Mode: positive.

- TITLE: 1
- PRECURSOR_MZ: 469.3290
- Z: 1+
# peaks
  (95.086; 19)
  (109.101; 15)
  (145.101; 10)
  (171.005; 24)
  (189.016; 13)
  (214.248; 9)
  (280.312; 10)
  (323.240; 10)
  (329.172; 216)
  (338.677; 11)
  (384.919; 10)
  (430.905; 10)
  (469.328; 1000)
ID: Tentative composition C28H46NaO4+. (p = 0.74). Retention 63.1 min.
Ranked candidates for C28H46O4 [M+Na]+: bis(3-ethyl-2-methylheptan-2-yl) benzene-1,2-dicarboxylate, CCCCC(CC)C(C)(C)OC(=O)c1ccccc1C(=O)OC(C)(C)C(CC)CCCC 13%; Didecyl phthalate, CCCCCCCCCCOC(=O)c1ccccc1C(=O)OCCCCCCCCCC 5%; bis(2-propylheptyl) benzene-1,2-dicarboxylate, CCCCCC(CCC)COC(=O)c1ccccc1C(=O)OCC(CCC)CCCCC 4%; bis(5-methyl-2-propan-2-ylhexyl) benzene-1,2-dicarboxylate, CC(C)CCC(COC(=O)c1ccccc1C(=O)OCC(CCC(C)C)C(C)C)C(C)C 3%; other 75%

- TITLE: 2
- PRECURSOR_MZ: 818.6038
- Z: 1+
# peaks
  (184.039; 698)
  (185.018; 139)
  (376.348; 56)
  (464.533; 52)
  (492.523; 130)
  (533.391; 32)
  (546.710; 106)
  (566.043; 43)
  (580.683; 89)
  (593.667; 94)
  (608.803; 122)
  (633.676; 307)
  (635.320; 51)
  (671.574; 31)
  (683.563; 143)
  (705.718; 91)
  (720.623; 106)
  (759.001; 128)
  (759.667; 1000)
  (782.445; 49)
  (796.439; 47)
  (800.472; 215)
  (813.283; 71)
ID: Tentative composition C48H85NO7P+. This scan alone may not settle the call. Retention 63.4 min.

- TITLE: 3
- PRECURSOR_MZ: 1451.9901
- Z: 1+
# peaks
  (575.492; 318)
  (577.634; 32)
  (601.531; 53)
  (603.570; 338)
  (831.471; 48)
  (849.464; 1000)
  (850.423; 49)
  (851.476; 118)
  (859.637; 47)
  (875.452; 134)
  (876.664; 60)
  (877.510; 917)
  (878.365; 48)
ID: Tentative composition C79H146NaO17P2+. This scan alone may not settle the call. Some main peaks are unassigned, so the spectrum may be mixed. Retention 65.8 min.

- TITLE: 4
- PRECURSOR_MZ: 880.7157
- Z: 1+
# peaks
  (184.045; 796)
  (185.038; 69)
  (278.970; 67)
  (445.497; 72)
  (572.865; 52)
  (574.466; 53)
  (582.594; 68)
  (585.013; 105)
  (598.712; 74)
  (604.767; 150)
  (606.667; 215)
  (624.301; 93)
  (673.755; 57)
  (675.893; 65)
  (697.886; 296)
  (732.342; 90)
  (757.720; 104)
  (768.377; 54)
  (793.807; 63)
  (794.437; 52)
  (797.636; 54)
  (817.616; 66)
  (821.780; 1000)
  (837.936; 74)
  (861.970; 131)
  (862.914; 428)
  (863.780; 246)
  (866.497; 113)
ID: Tentative composition C52H99NO7P+. Retention 66.6 min.

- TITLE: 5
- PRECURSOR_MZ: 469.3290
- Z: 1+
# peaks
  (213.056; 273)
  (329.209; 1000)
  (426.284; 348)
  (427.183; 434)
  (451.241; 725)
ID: Tentative composition C28H46NaO4+. Retention 67.0 min.

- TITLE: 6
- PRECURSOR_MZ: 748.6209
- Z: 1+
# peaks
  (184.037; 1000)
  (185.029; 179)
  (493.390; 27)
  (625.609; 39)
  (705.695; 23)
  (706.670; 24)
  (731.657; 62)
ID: Tentative composition C42H87NO7P+. (p = 0.53). Retention 67.2 min.

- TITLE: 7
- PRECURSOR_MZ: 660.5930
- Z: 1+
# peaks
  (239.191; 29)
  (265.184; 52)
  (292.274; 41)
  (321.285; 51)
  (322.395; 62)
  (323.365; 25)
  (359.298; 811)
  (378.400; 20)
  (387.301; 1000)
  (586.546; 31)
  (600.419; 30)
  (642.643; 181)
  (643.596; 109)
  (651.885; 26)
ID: Tentative composition C42H78NO4+. Retention 67.2 min.

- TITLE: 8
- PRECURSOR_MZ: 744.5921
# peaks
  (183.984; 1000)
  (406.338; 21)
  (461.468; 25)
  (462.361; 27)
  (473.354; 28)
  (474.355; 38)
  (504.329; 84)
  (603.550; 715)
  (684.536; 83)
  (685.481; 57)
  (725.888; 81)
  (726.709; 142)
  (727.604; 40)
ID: Tentative composition C42H83NO7P+. This scan alone may not settle the call. Retention 67.3 min.

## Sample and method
Organism: Homo sapiens
MS platform: LTQ Orbitrap Velos
Preparation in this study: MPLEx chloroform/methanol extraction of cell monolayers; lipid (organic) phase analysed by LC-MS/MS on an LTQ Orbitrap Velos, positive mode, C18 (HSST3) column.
Sample: time: 0 h; method: lipidomics LC-MS/MS, positive mode, C18 column, LTQ Orbitrap Velos; strain: Calu-3; material: cultured lung cells, lipid extract; treatment: mock infection; extract: MPLEx chloroform/methanol, organic phase (lipids)
Data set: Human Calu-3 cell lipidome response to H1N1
